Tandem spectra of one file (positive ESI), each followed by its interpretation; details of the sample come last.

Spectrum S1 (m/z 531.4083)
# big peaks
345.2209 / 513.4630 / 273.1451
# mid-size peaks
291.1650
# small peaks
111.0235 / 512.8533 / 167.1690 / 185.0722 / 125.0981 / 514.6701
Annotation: Best ion formula, uncertain: C30H59O5S+. A better scan would help confirm this. Much of the strong signal is not assigned to this ion. Observed at 2924 s.

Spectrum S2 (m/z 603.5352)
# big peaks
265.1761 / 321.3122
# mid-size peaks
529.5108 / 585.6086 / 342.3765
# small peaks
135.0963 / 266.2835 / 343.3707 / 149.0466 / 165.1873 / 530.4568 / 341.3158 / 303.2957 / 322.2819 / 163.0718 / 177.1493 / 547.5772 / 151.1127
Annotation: Composition C39H71O4+; not identified further. A better scan would help confirm this. Much of the strong signal is not assigned to this ion. Observed at 2882 s.

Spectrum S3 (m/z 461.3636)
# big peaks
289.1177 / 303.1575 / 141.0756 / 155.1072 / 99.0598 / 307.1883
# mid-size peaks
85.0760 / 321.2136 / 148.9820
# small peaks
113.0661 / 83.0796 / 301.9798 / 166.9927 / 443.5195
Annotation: Low-mass fragments fit 155.1072 C9H15O2+, 85.0760 C4H9N2+. Observed at 2927 s.

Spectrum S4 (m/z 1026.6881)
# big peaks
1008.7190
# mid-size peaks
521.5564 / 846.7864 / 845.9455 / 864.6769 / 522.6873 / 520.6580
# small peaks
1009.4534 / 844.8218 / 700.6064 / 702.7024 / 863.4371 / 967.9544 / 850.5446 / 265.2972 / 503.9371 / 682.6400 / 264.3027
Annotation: Best ion formula, uncertain: C52H98NO18+. What was isolated is the M+2 isotope of that ion. Observed at 2933 s.

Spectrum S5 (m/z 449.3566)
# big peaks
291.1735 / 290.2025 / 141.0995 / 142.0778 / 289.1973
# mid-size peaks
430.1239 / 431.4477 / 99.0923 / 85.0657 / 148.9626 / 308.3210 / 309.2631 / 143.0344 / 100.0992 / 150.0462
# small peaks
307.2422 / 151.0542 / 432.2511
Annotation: Low-mass fragments fit 143.0344 C6H7O4+, 99.0923 C5H11N2+. Observed at 2857 s.

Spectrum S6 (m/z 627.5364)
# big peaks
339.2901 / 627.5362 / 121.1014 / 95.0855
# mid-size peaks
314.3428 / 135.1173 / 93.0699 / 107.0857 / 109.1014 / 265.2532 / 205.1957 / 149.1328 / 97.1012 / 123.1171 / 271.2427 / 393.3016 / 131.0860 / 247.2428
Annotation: Best ion formula, uncertain: C41H71O4+. Observed at 2892 s.

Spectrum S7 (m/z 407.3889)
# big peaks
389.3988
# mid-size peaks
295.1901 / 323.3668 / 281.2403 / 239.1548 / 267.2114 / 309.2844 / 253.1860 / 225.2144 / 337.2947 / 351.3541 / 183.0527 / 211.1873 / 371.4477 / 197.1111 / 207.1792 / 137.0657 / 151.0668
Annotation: Composition C27H51O2+; not identified further. A better scan would help confirm this. Much of the strong signal is not assigned to this ion. Observed at 2864 s.

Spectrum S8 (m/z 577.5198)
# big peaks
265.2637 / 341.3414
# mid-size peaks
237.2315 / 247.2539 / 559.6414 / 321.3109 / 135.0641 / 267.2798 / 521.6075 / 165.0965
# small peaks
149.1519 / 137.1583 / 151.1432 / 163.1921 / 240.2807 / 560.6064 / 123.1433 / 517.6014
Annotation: Composition C37H69O4+; not identified further. A better scan would help confirm this. Observed at 2960 s.

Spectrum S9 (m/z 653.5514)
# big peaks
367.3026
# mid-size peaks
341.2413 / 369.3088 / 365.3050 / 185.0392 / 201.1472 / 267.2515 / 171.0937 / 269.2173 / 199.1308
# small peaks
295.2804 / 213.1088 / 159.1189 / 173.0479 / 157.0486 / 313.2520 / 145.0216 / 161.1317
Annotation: Composition C43H73O4+; not identified further. A better scan would help confirm this. Observed at 2967 s.

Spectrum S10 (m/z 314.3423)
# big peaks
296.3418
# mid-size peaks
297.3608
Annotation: Best ion formula, uncertain: C20H44NO+. Much of the strong signal is not assigned to this ion. Observed at 2912 s.

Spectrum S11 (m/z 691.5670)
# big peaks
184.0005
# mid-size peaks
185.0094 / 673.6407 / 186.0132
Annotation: Tentatively the lipid PE-Cer 36:1;O2 (C38H77N2O6P, [M+H]+). What was isolated is the M+2 isotope of that ion. Observed at 2946 s.

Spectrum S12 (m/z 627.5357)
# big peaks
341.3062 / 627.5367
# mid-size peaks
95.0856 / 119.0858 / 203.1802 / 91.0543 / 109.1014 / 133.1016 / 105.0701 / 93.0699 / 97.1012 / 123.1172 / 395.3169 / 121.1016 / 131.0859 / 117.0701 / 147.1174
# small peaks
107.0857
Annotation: Fragments: 341.3062 C21H41O3+, 119.0858 C9H11+, 95.0856 C7H11+. Best ion formula, uncertain: C41H71O4+. Observed at 2957 s.

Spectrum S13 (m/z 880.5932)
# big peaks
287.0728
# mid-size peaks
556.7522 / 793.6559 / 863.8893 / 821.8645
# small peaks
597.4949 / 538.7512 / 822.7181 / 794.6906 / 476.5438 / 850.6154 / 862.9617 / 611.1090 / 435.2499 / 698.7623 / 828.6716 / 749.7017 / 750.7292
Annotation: Best ion formula, uncertain: C45H87NO13P+. Observed at 2895 s.

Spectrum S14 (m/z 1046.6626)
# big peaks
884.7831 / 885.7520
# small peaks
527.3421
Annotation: Best ion formula, uncertain: C52H97NNaO18+. Another ion of the same compound would help confirm this. Observed at 2930 s.

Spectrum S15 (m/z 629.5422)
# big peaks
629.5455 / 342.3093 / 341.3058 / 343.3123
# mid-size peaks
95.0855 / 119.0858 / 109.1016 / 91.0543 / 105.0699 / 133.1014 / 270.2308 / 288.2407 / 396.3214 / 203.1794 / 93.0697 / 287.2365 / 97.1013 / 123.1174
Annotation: Low-mass fragments fit 133.1014 C10H13+, 119.0858 C9H11+, 109.1016 C8H13+, 105.0699 C8H9+, 97.1013 C7H13+, 95.0855 C7H11+, 93.0697 C7H9+, 91.0543 C7H7+. Commonly read as 91.0543 (benzyl or tropylium), though other structures fit. Observed at 2936 s.

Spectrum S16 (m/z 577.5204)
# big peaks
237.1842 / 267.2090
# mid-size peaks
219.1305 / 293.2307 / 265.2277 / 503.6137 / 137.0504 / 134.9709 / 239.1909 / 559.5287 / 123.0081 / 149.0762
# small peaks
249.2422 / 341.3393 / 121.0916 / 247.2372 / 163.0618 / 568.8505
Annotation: Composition C37H69O4+; not identified further. A better scan would help confirm this. Observed at 2894 s.

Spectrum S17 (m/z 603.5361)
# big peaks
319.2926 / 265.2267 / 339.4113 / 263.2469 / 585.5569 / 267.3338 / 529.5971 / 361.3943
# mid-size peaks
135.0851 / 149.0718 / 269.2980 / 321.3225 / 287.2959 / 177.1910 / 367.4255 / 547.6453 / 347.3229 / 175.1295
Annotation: Best ion formula, uncertain: C39H71O4+. Much of the strong signal is not assigned to this ion. Observed at 2955 s.

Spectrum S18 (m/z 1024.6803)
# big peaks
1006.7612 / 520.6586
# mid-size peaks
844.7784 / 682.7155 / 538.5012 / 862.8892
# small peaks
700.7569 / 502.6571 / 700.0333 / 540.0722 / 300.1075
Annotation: Best ion formula, uncertain: C52H98NO18+. A better scan would help confirm this. Much of the strong signal is not assigned to this ion. Observed at 2928 s.

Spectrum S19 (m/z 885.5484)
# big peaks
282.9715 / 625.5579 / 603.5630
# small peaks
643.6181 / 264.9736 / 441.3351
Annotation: Best ion formula, uncertain: C45H83NaO13P+. A better scan would help confirm this. Observed at 2915 s.

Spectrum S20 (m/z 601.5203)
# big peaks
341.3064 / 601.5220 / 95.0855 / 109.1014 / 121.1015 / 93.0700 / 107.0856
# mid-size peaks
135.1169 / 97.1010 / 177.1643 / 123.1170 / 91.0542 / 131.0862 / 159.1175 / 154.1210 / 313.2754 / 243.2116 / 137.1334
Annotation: Fragment formulas: 341.3064 C21H41O3+, 109.1014 C8H13+, 95.0855 C7H11+. Best ion formula, uncertain: C39H69O4+. Observed at 2879 s.

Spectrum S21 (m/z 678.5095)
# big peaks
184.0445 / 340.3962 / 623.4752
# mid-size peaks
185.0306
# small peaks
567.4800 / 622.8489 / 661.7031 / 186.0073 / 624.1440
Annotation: Composition C36H73NO8P+; not identified further. Likely class: Glycerophospholipids. A better scan would help confirm this. Observed at 2897 s.

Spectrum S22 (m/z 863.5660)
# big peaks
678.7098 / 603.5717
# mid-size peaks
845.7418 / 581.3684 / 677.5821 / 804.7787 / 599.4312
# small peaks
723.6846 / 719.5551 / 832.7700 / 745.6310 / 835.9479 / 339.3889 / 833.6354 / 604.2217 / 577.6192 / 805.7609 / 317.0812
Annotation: Best ion formula, uncertain: C45H84O13P+. Another ion of the same compound would help confirm this. Much of the strong signal is not assigned to this ion. Observed at 2906 s.

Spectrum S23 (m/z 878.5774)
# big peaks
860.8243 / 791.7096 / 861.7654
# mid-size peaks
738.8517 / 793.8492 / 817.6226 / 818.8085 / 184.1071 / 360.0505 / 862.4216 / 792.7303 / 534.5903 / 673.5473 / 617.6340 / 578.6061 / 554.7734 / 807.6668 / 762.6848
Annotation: Best ion formula, uncertain: C45H85NO13P+. Much of the strong signal is not assigned to this ion. Observed at 2866 s.

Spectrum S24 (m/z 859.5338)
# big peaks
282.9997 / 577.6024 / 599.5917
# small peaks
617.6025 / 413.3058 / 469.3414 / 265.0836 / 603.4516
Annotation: Tentatively the lipid PI 34:1 (C43H81O13P, [M+Na]+). A better scan would help confirm this. Observed at 2858 s.

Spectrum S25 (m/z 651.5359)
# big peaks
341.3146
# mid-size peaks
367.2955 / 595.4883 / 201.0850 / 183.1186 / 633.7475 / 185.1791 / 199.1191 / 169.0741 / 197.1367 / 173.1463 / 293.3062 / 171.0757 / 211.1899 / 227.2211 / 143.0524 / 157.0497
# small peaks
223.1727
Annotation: Composition C43H71O4+; not identified further. A better scan would help confirm this. Much of the strong signal is not assigned to this ion. Observed at 2887 s.

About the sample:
Sample origin: Homo sapiens
MS platform: LTQ Orbitrap Velos
Preparation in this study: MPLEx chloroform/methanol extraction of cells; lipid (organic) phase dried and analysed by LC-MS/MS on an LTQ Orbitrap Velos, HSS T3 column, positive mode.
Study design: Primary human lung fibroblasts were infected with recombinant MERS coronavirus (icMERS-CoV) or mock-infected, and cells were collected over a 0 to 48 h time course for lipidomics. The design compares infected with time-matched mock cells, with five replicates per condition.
Time: 36 h
Treatment: mock infection (no virus)
Method: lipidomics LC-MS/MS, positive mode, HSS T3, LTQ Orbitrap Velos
Material: primary lung fibroblasts
Data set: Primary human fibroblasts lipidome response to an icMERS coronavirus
